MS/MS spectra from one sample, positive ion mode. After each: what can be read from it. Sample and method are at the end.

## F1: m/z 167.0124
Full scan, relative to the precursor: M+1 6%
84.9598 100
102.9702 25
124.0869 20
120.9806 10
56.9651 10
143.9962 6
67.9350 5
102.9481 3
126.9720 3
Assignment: Reads as calcium adduct ion (CaC5H7N2O2+). Estimated probability 0.89. Retention time: 13.2 min. Collision energy 40.

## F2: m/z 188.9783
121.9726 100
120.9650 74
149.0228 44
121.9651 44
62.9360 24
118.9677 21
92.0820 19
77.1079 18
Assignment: Reads as inorganic or metal-containing ion. Estimated probability 0.65. Retention time: 13.5 min. Collision energy 40.

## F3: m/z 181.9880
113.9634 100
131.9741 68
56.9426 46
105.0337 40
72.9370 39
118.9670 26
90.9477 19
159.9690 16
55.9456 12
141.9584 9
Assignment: Reads as inorganic or metal-containing ion. Estimated probability 0.80. Retention time: 13.4 min. Collision energy 40.

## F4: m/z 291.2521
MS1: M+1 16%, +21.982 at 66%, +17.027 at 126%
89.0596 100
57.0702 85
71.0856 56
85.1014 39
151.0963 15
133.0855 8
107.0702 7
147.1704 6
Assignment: [M+H]+ of C16H34O4; a weak lead is 2-[2-(2-decoxyethoxy)ethoxy]ethanol, CCCCCCCCCCOCCOCCOCCO or something close to it. Likely class: Organooxygen compounds. Estimated probability 0.54. Retention time: 13.6 min. Collision energy 40.
Peak formulas, by exact mass: 57.0702 C4H9+ | 71.0856 C5H11+ | 85.1014 C6H13+ | 107.0702 C4H11O3+ | 151.0963 C6H15O4+
Ranked candidates for C16H34O4 [M+H]+: 54% 2-[2-(2-decoxyethoxy)ethoxy]ethanol, CCCCCCCCCCOCCOCCOCCO | 4% 2-[2-(2-decan-2-yloxyethoxy)ethoxy]ethanol, CCCCCCCCC(C)OCCOCCOCCO | 42% other

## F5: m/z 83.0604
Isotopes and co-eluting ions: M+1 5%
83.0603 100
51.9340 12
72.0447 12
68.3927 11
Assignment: The ion is C4H7N2+. This scan alone may not settle the call. Retention time: 13.5 min. Collision energy 40.

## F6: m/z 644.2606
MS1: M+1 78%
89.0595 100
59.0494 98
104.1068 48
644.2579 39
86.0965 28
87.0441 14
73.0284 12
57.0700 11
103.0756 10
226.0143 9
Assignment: Ranked ion formulas (unconfirmed): C38H39NNaO7+, score 0.15. Retention time: 13.8 min. Collision energy 40.

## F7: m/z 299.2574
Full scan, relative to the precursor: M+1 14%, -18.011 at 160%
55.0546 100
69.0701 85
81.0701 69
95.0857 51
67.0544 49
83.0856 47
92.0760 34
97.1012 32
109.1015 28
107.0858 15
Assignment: The ion is C18H35O3+. This scan alone may not settle the call. Estimated probability 0.98. Retention time: 13.7 min. Collision energy 40.
Peak formulas, by exact mass: 55.0546 C4H7+ | 67.0544 C5H7+ | 69.0701 C5H9+ | 81.0701 C6H9+ | 83.0856 C6H11+ | 95.0857 C7H11+ | 97.1012 C7H13+ | 107.0858 C8H11+ | 109.1015 C8H13+

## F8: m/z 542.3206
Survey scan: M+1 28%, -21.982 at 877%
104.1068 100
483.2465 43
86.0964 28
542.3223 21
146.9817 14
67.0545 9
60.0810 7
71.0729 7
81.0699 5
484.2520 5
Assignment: Ion C26H50NNaO7P+, likely [M+Na]+ of C26H50NO7P; structure open. Likely class: Glycerophospholipids. Estimated probability 0.97. Retention time: 13.2 min. Collision energy 40.
Peak formulas, by exact mass: 60.0810 C3H10N+ | 67.0545 C5H7+ | 81.0699 C6H9+ | 86.0964 C5H12N+ | 104.1068 C5H14NO+ | 146.9817 C2H5NaO4P+ | 483.2465 C23H41NaO7P+ (loss of C3H9N) | 542.3223 C26H50NNaO7P+ precursor

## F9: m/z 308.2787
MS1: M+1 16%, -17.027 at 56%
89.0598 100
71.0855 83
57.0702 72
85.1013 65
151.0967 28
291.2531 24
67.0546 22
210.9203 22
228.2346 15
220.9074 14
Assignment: Ion C16H38NO4+, likely [M+NH4]+ of C16H34O4; structure open. Likely class: Organooxygen compounds. Estimated probability 0.89. Retention time: 13.2 min. Collision energy 40.
Peak formulas, by exact mass: 57.0702 C4H9+ | 67.0546 C5H7+ | 71.0855 C5H11+ | 85.1013 C6H13+ | 151.0967 C6H15O4+ | 291.2531 C16H35O4+ (loss of NH3)
Ranked candidates for C16H34O4 [M+NH4]+: 49% 2-[2-(2-decoxyethoxy)ethoxy]ethanol, CCCCCCCCCCOCCOCCOCCO | 14% 2-[2-[2-(8-methylnonoxy)ethoxy]ethoxy]ethanol, CC(C)CCCCCCCOCCOCCOCCO | 6% 2-[2-[2-(3-methylnonoxy)ethoxy]ethoxy]ethanol, CCCCCCC(C)CCOCCOCCOCCO | 4% 2-[2-[2-(7-methylnonoxy)ethoxy]ethoxy]ethanol, CCC(C)CCCCCCOCCOCCOCCO | 27% other

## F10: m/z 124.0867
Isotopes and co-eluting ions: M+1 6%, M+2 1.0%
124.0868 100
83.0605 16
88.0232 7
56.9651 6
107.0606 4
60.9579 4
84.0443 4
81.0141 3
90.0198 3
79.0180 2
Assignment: The ion is C6H10N3+. Retention time: 13.8 min. Collision energy 40.

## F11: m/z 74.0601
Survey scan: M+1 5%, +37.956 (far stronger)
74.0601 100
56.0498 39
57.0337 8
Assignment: [M+H]+ of C3H7NO; best candidate, uncertain: Aminoacetone, CC(=O)CN. Estimated probability 0.52. Retention time: 13.5 min. Collision energy 40.
Peak formulas, by exact mass: 56.0498 C3H6N+ (loss of H2O) | 57.0337 C3H5O+ (loss of NH3) | 74.0601 C3H8NO+ precursor
Ranked candidates for C3H7NO [M+H]+: 52% Aminoacetone, CC(=O)CN | 48% other

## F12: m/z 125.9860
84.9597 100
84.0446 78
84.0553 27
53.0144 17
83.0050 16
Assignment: Reads as inorganic or metal-containing ion. This scan alone may not settle the call. Estimated probability 0.78. Retention time: 13.4 min. Collision energy 40.

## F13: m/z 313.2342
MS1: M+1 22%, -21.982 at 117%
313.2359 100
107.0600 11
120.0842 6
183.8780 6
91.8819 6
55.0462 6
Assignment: The ion is C16H34NaO4+. This ion alone may not settle the call. Retention time: 13.2 min. Collision energy 40.

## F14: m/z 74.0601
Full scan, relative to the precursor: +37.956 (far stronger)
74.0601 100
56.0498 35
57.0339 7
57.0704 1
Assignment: Ion C3H8NO+, likely [M+H]+ of C3H7NO; structure open. This scan alone may not settle the call. Estimated probability 0.85. Retention time: 13.7 min. Collision energy 40.
Peak formulas, by exact mass: 56.0498 C3H6N+ (loss of H2O) | 57.0339 C3H5O+ (loss of NH3) | 74.0601 C3H8NO+ precursor
Ranked candidates for C3H7NO [M+H]+: 46% Aminoacetone, CC(=O)CN | 54% other

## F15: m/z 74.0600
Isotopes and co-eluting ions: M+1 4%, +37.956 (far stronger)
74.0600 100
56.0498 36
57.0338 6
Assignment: [M+H]+ of C3H7NO; best candidate, uncertain: Aminoacetone, CC(=O)CN. Estimated probability 0.52. Retention time: 13.1 min. Collision energy 40.
Peak formulas, by exact mass: 56.0498 C3H6N+ (loss of H2O) | 57.0338 C3H5O+ (loss of NH3) | 74.0600 C3H8NO+ precursor
Ranked candidates for C3H7NO [M+H]+: 52% Aminoacetone, CC(=O)CN | 48% other

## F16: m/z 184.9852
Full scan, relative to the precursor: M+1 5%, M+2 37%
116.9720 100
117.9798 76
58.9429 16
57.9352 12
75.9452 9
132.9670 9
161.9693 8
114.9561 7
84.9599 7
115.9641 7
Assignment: Reads as inorganic or metal-containing ion. Estimated probability 0.80. Retention time: 13.3 min. Collision energy 40.

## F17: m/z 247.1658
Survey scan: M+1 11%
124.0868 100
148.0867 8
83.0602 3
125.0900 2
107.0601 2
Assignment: Ion formula probably C12H19N6+. Estimated probability 0.74. Retention time: 13.3 min. Collision energy 40.
Peak formulas, by exact mass: 124.0868 C6H10N3+ | 148.0867 C8H10N3+ (loss of C4H9N3)

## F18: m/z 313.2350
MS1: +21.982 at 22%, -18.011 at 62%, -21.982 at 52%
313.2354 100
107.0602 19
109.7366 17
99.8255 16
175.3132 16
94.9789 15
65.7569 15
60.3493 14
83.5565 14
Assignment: Ion formula probably C16H34NaO4+. This ion alone may not settle the call. Much of the strong signal is not assigned to this ion. Retention time: 13.4 min. Collision energy 40.

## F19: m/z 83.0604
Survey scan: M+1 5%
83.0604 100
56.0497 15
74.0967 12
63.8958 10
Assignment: Ion C4H7N2+, likely [M+H]+ of C4H6N2; structure open. Retention time: 13.3 min. Collision energy 40.

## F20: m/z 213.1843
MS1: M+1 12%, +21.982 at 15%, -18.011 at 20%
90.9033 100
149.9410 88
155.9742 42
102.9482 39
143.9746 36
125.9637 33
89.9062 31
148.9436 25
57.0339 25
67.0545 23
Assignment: Reads as inorganic or metal-containing ion. Estimated probability 0.80. Retention time: 13.1 min. Collision energy 40.

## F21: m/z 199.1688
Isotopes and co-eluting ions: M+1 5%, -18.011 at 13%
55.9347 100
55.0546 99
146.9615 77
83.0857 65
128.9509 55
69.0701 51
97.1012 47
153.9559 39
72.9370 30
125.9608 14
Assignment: The ion is C12H23O2+. Much of the strong signal is not assigned to this ion. Retention time: 13.2 min. Collision energy 40.

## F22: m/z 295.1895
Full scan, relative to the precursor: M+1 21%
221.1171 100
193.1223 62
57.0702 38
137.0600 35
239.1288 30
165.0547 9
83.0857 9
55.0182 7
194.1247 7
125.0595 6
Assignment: Ion C17H27O4+, likely [M+H]+ of C17H26O4; structure open. Estimated probability 0.78. Retention time: 13.1 min. Collision energy 40.
Peak formulas, by exact mass: 55.0182 C3H3O+ | 57.0702 C4H9+ | 83.0857 C6H11+ | 125.0595 C7H9O2+ | 137.0600 C8H9O2+ | 165.0547 C9H9O3+ | 193.1223 C12H17O2+ | 221.1171 C13H17O3+ (loss of C4H10O)

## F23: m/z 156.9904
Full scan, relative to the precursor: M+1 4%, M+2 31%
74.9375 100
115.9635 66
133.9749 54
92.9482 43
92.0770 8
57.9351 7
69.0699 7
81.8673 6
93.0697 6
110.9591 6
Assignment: Reads as inorganic or metal-containing ion. Estimated probability 0.80. Retention time: 13.4 min. Collision energy 40.

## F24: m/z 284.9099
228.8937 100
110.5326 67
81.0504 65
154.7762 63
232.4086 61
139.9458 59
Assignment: Reads as inorganic or metal-containing ion. This scan alone may not settle the call. Estimated probability 0.78. Retention time: 13.5 min. Collision energy 40.

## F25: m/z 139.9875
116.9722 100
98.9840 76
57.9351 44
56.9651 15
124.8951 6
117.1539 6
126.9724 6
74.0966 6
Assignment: Reads as inorganic or metal-containing ion. Estimated probability 0.80. Retention time: 13.1 min. Collision energy 40.

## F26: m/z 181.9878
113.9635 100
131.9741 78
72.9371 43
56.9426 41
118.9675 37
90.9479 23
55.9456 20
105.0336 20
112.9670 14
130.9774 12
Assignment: Reads as inorganic or metal-containing ion. Estimated probability 0.80. Retention time: 13.8 min. Collision energy 40.

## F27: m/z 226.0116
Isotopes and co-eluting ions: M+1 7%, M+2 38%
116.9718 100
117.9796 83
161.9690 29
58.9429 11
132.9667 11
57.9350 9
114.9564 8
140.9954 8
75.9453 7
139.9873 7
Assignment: Reads as inorganic or metal-containing ion. Estimated probability 0.80. Retention time: 13.3 min. Collision energy 40.

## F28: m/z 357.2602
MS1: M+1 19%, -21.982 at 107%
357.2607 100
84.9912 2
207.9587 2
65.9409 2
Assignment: The ion is C18H38NaO5+. This ion alone may not settle the call. Retention time: 13.5 min. Collision energy 40.

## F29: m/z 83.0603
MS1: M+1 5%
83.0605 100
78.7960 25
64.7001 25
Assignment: The ion is C4H7N2+. This scan alone may not settle the call. Retention time: 13.1 min. Collision energy 40.

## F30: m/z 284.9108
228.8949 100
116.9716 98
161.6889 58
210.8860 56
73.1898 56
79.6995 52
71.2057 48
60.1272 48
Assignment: Reads as inorganic or metal-containing ion. Estimated probability 0.80. Retention time: 13.3 min. Collision energy 40.

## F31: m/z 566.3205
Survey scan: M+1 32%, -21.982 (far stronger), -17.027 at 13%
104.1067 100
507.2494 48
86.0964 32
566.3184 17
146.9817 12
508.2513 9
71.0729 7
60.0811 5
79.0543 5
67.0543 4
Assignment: Tentatively the lipid LPC 20:4 (C28H50NO7P, [M+Na]+). Estimated probability 0.55. Retention time: 13.1 min. Collision energy 40.
Peak formulas, by exact mass: 60.0811 C3H10N+ | 67.0543 C5H7+ | 79.0543 C6H7+ | 86.0964 C5H12N+ | 104.1067 C5H14NO+ | 146.9817 C2H5NaO4P+ | 507.2494 C25H41NaO7P+ (loss of C3H9N) | 566.3184 C28H50NNaO7P+ precursor

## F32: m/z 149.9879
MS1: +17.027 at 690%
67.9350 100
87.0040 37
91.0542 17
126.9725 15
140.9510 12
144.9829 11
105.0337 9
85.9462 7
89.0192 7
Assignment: Reads as inorganic or metal-containing ion. Estimated probability 0.80. Retention time: 13.6 min. Collision energy 40.

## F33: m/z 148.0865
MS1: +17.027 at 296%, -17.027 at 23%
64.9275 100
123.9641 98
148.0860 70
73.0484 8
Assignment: Reads as inorganic or metal-containing ion. This scan alone may not settle the call. Estimated probability 0.78. Retention time: 13.1 min. Collision energy 40.

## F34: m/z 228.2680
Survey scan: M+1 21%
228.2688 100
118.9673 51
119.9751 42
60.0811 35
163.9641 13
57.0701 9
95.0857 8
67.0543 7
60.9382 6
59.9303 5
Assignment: The ion is C15H34N+. Retention time: 13.2 min. Collision energy 40.

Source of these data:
Species: Canis lupus familiaris
Instrument: Thermo Q Exactive Orbitrap
Material: serum
This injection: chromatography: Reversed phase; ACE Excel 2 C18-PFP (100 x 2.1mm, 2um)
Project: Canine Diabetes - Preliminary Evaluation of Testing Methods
